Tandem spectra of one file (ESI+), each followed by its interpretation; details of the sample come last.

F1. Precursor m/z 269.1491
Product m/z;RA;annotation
269.1494;100;precursor
246.0709;9;
241.1541;13;C12H21N2O3+ (loss of CO)
224.1277;29;C12H18NO3+ (loss of CH3NO)
223.1440;29;C12H19N2O2+ (loss of CH2O2)
209.1167;14;C12H17O3+ (loss of CH4N2O)
208.0959;8;C11H14NO3+ (loss of C2H7NO)
198.1119;8;C10H16NO3+ (loss of C3H5NO)
154.0472;32;
138.1275;8;C9H16N+
Annotation: Tentative composition C13H21N2O4+. RT = 3.4 min

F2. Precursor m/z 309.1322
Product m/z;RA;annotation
309.1299;14;precursor
286.0859;16;
195.0284;11;C9H7O5+
169.0491;24;C8H9O4+
167.0335;17;C8H7O4+
141.0907;11;C8H13O2+
123.0437;41;C7H7O2+
99.0802;100;C6H11O+
95.0853;11;C7H11+
81.0697;56;C6H9+
Annotation: Tentatively 11-Hydroxycurvularin, CC1CCCC(O)CC(=O)c2c(O)cc(O)cc2CC(=O)O1 (C16H20O6, [M+H]+). RT = 3.4 min.
Structure candidates for C16H20O6 [M+H]+, most likely first: 11-Hydroxycurvularin, CC1CCCC(O)CC(=O)c2c(O)cc(O)cc2CC(=O)O1 (68%); Curvulone C, CC1CCCC(CC(=O)c2c(O)cc(O)cc2CC(=O)O)O1 (9%); Sumalactone D, CC(O)C1CCCCC(=O)c2c(O)cc(O)cc2CC(=O)O1 (4%); not listed (19%)

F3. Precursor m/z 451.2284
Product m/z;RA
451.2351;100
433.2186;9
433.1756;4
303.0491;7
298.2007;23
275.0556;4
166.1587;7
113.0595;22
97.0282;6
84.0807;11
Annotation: Mass differences fit H2O to 433.2186. Small ions: 166.1587 C11H20N+, 113.0595 C6H9O2+, 97.0282 C5H5O2+, 84.0807 C5H10N+. Possible markers: 84.0807 (lysine or pipecolate immonium). RT = 3.4 min

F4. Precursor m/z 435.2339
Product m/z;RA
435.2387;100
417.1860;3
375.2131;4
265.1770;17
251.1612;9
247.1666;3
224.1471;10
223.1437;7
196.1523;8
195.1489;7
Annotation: Mass differences fit C2H4O2 to 375.2131. RT = 3.4 min

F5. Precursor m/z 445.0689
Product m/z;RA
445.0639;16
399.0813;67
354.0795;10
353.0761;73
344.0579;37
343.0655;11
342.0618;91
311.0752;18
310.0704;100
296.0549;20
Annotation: Candidate ion formulas, none certain: C20H17N2O8S+, score 0.54. The first would be C20H16N2O8S as [M+H]+. Under C20H17N2O8S+: assigned ions: 399.0813 C19H15N2O8+, 353.0761 C18H13N2O6+, 344.0579 C17H14NO5S+, 310.0704 C17H12NO5+, 296.0549 C16H10NO5+. RT = 3.5 min

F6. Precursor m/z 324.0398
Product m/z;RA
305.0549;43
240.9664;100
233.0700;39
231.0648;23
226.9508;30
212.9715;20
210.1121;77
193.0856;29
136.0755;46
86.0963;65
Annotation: Small ions: 136.0755 C8H10NO+, 86.0963 C5H12N+. Possible markers: 136.0755 (tyrosine immonium), 86.0963 (leucine or isoleucine immonium). RT = 3.5 min

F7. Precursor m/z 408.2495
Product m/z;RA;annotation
408.2437;43;precursor
390.2328;17;
389.2292;45;C21H31N3O4+•
319.0263;34;
288.0623;16;
287.0544;17;
277.1541;22;C15H21N2O3+
249.1593;62;C14H21N2O2+
136.0755;100;C8H10NO+
86.0963;45;C5H12N+
Annotation: Tentative composition C21H34N3O5+. RT = 3.5 min.
Structure candidates for C21H33N3O5 [M+H]+, most likely first: Neurotensin 11-13, CCC(C)C(NC(=O)C(N)Cc1ccc(O)cc1)C(=O)NC(CC(C)C)C(=O)O (14%); Leu-Tyr-Leu, CC(C)CC(N)C(=O)NC(Cc1ccc(O)cc1)C(=O)NC(CC(C)C)C(=O)O (10%); Tyr-Leu-Leu, CC(C)CC(NC(=O)C(CC(C)C)NC(=O)C(N)Cc1ccc(O)cc1)C(=O)O (9%); Leu-Tyr-Ile, CCC(C)C(NC(=O)C(Cc1ccc(O)cc1)NC(=O)C(N)CC(C)C)C(=O)O (7%); Tyr-Leu-Ile, CCC(C)C(NC(=O)C(CC(C)C)NC(=O)C(N)Cc1ccc(O)cc1)C(=O)O (5%); not listed (55%)

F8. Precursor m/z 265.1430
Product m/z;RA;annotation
265.1424;100;precursor
247.1321;56;C15H19O3+ (loss of H2O)
247.0912;36;
229.1210;40;C15H17O2+ (loss of 2 H2O)
229.0857;64;
223.1323;54;C13H19O3+ (loss of C2H2O)
221.0792;31;
206.0825;38;
205.1220;61;C13H17O2+ (loss of C2H4O2)
168.0779;39;C9H12O3+•
Annotation: Ion C15H21O4+, likely [M+H]+ of C15H20O4; structure open. RT = 3.5 min.
Structure candidates for C15H20O4 [M+H]+, most likely first: Coronopilin, C=C1C(=O)OC2C1CCC(C)C1(O)CCC(=O)C21C (5%); Burrodin, C=C1C(=O)OC2CC(C)C3C(O)CC(=O)C3(C)CC12 (4%); Curcolonol, Cc1coc2c1C(=O)C1C(C)(O)CCC(O)C1(C)C2 (4%); not listed (87%)

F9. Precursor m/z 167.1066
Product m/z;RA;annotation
167.1062;100;precursor
149.0958;13;C10H13O+ (loss of H2O)
149.0595;60;
139.0540;16;
125.0595;14;C7H9O2+ (loss of C3H6)
121.1010;21;
121.0649;14;C8H9O+ (loss of C2H6O)
107.0854;33;C8H11+ (loss of C2H4O2)
93.0697;17;C7H9+ (loss of C3H6O2)
79.0541;13;C6H7+ (loss of C4H8O2)
Annotation: Composition C10H15O2+; not identified further. RT = 3.5 min

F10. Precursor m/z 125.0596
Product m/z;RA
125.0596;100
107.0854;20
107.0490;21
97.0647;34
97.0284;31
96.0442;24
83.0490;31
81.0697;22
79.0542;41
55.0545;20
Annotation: Mass differences fit CO to 97.0647, C2H4 to 97.0284, C2H2O to 83.0490, CH2O2 to 79.0542. Small ions: 107.0490 C7H7O+, 97.0647 C6H9O+, 97.0284 C5H5O2+, 96.0442 C5H6NO+, 83.0490 C5H7O+, 81.0697 C6H9+, 79.0542 C6H7+, 55.0545 C4H7+. RT = 3.5 min

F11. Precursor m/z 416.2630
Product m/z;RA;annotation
345.2050;36;C21H29O4+ (loss of H9NO3)
247.1689;33;
216.1228;100;C10H18NO4+
201.1636;29;C15H21+
188.0704;29;C11H10NO2+
185.1646;35;
141.1020;42;
123.1167;54;C9H15+
86.0963;77;
58.0653;29;
Annotation: Tentative composition C21H38NO7+. A better scan would help confirm this. RT = 3.5 min

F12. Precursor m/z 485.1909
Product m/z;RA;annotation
407.1591;29;C23H23N2O5+ (loss of C2H6O3)
243.0649;61;C14H11O4+
206.0808;38;C11H12NO3+
203.0701;75;C12H11O3+
202.0860;76;C12H12NO2+
195.0987;34;
188.0703;100;C11H10NO2+
158.0962;63;C11H12N+
156.0806;43;C11H10N+
118.0650;65;C8H8N+
Annotation: [M+H]+ of C25H28N2O8; a weak lead is CC(=O)OC(c1ccccc1)C(NC(=O)C1(N)CCC(O)(c2ccccc2)C1OC(C)=O)C(=O)O or something close to it. Likely class: Carboxylic acids and derivatives. RT = 3.5 min.
Structure candidates for C25H28N2O8 [M+H]+, most likely first: CC(=O)OC(c1ccccc1)C(NC(=O)C1(N)CCC(O)(c2ccccc2)C1OC(C)=O)C(=O)O (38%); not listed (62%)

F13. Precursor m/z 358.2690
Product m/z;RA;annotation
250.1539;17;
227.1750;22;C12H23N2O2+
217.1261;19;
216.1227;50;C10H18NO4+
202.1071;26;C9H16NO4+
199.1802;44;C11H23N2O+
159.0649;26;C7H11O4+
143.0939;24;
123.1166;30;C9H15+
86.0963;100;C5H12N+
Annotation: [M+H]+ of C18H35N3O4; a weak lead is Leu-Leu-Ile, CCC(C)C(NC(=O)C(CC(C)C)NC(=O)C(N)CC(C)C)C(=O)O or something close to it. RT = 3.5 min

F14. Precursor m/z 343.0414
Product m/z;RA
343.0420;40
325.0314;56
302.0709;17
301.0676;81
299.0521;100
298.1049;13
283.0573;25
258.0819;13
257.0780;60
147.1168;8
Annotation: Ion C15H12NaO8+, likely [M+Na]+ of C15H12O8; structure open. RT = 3.5 min

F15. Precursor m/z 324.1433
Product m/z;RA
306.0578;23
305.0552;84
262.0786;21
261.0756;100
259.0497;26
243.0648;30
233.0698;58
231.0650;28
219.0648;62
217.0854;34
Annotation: Tentative composition C16H22NO6+. RT = 3.5 min

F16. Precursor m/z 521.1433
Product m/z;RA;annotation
503.1328;10;C28H23O9+ (loss of H2O)
485.1220;11;C28H21O8+ (loss of 2 H2O)
261.0753;46;C14H13O5+
259.0596;11;C14H11O5+
245.0803;13;C14H13O4+
244.0690;8;
243.0648;100;C14H11O4+
231.0648;7;C13H11O4+
217.0855;25;C13H13O3+
215.0699;12;C13H11O3+
Annotation: Tentative composition C28H25O10+. RT = 3.5 min

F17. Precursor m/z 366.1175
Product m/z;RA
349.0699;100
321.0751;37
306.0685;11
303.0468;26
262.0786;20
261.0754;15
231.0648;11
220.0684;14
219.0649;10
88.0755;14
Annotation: Reads as metal adduct ion. RT = 3.5 min

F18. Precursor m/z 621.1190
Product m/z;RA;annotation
343.0417;13;C15H12NaO8+
325.0313;3;
302.0709;7;
301.0675;100;C14H14NaO6+
299.0521;9;C14H12NaO6+
283.0572;18;C14H12NaO5+
258.0814;3;
257.0779;43;C13H14NaO4+
Annotation: Tentative composition C29H26NaO14+. This ion alone may not settle the call. RT = 3.5 min

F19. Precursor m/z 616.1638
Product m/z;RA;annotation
321.0598;8;C15H13O8+
304.0529;9;
303.0492;100;C15H11O7+
279.0859;11;C14H15O6+
261.0753;76;C14H13O5+
257.0440;9;C14H9O5+
243.0648;14;C14H11O4+
235.0960;12;C13H15O4+
231.0647;19;C13H11O4+
217.0854;28;C13H13O3+
Annotation: Ion C29H30NO14+, likely [M+NH4]+ of C29H26O14; structure open. A better scan would help confirm this. RT = 3.5 min

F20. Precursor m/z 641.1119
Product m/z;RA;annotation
309.0638;6;
304.0527;9;
303.0492;100;C15H11O7+
291.0533;10;
277.0701;11;C14H13O6+
261.0756;9;C14H13O5+
259.0596;7;C14H11O5+
257.0440;14;C14H9O5+
231.0648;35;C13H11O4+
217.0856;9;C13H13O3+
Annotation: Tentative composition C30H25O16+. RT = 3.5 min

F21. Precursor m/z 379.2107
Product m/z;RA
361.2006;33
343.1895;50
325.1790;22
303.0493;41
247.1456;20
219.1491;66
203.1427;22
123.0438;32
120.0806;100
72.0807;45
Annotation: Mass differences fit H2O to 361.2006, 2 H2O to 343.1895, 3 H2O to 325.1790. Small ions: 123.0438 C7H7O2+, 120.0806 C8H10N+, 72.0807 C4H10N+. Possible markers: 120.0806 (phenylalanine immonium). RT = 3.5 min

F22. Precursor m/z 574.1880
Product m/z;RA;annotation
335.0432;15;
315.0467;31;
291.0533;16;
283.0573;16;
279.0859;15;C14H15O6+
262.0786;7;
261.0754;100;C14H13O5+
243.0653;12;C14H11O4+
235.0962;17;C13H15O4+
217.0856;33;C13H13O3+
Annotation: Tentative composition C28H32NO12+. This ion alone may not settle the call. RT = 3.5 min

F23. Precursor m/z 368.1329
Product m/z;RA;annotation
350.0715;9;
349.0692;17;
327.0463;47;
305.0650;19;C15H13O7+ (loss of C2H9NO)
261.0757;26;C14H13O5+
219.0648;7;C12H11O4+
210.1123;70;C11H16NO3+
198.1120;19;C10H16NO3+
154.0495;100;C7H8NO3+
69.8933;35;
Annotation: Tentative composition C17H22NO8+. A better scan would help confirm this. RT = 3.5 min

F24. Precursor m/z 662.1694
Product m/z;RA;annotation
323.0754;78;C15H15O8+
306.0681;9;
305.0648;89;C15H13O7+
303.0492;11;C15H11O7+
269.0439;14;C15H9O5+
263.0546;31;C13H11O6+
262.0785;10;
261.0753;100;C14H13O5+
243.0648;11;C14H11O4+
219.0647;24;C12H11O4+
Annotation: Tentative composition C30H32NO16+. This ion alone may not settle the call. RT = 3.6 min

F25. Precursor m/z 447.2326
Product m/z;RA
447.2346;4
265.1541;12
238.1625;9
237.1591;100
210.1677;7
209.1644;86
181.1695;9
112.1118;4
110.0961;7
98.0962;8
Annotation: Candidate ion formulas, none certain: C20H35N2O9+, score 0.73. Under C20H35N2O9+: peaks explained: 265.1541 C14H21N2O3+, 237.1591 C13H21N2O2+, 209.1644 C12H21N2O+, 181.1695 C11H21N2+, 112.1118 C7H14N+, 110.0961 C7H12N+, 98.0962 C6H12N+. RT = 3.6 min

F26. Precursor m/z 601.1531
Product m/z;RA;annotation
305.0650;20;C15H13O7+
279.0856;56;C14H15O6+
263.0547;10;C13H11O6+
262.0786;6;
261.0752;71;C14H13O5+
243.0647;27;C14H11O4+
233.0804;9;C13H13O4+
220.0684;6;
219.0648;100;C12H11O4+
217.0846;7;C13H13O3+
Annotation: Tentative composition C29H29O14+. RT = 3.6 min

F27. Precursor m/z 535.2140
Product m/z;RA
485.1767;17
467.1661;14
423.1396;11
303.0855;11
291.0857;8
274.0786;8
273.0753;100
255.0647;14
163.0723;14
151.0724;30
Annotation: Candidate ion formulas, none certain: C25H36NaO11+, score 0.36. RT = 3.6 min

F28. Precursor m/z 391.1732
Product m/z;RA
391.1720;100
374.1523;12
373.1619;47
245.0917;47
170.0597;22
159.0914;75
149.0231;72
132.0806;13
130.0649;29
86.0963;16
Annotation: Mass differences fit H2O to 373.1619. Small ions: 159.0914 C10H11N2+, 132.0806 C9H10N+, 130.0649 C9H8N+, 86.0963 C5H12N+. Possible markers: 159.0914 (tryptophan immonium), 130.0649 (indole methylene), 86.0963 (leucine or isoleucine immonium). Candidate ion formulas, none certain: C20H24N4NaO3+, score 0.11. RT = 3.6 min

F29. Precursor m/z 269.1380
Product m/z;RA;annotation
269.1376;100;precursor
251.1271;25;C14H19O4+ (loss of H2O)
225.1116;38;C12H17O4+ (loss of C2H4O)
224.1039;18;C12H16O4+•
213.0542;75;
209.1168;41;C12H17O3+ (loss of C2H4O2)
207.1011;24;C12H15O3+ (loss of C2H6O2)
181.0856;16;C10H13O3+ (loss of C4H8O2)
165.0907;15;C10H13O2+
113.0594;15;C6H9O2+
Annotation: Composition C14H21O5+; not identified further. RT = 3.6 min

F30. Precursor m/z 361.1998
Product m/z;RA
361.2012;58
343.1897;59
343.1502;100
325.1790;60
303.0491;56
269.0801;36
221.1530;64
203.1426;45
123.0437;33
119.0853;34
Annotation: Mass differences fit H2O to 343.1897, 2 H2O to 325.1790. Small ions: 123.0437 C7H7O2+, 119.0853 C9H11+. RT = 3.7 min

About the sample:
Species: Alternaria
Mass spectrometer: Q Exactive
Study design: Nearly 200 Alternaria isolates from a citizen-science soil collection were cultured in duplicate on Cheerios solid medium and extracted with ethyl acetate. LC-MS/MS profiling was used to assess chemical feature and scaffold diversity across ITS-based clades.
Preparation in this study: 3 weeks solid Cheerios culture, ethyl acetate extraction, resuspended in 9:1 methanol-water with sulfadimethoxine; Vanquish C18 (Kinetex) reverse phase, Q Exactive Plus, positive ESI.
Material: fungal culture extract
Time: 3 weeks
Extract: ethyl acetate
Method: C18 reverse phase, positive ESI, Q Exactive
Data set: Chemical and Genetic Fungal Diversity
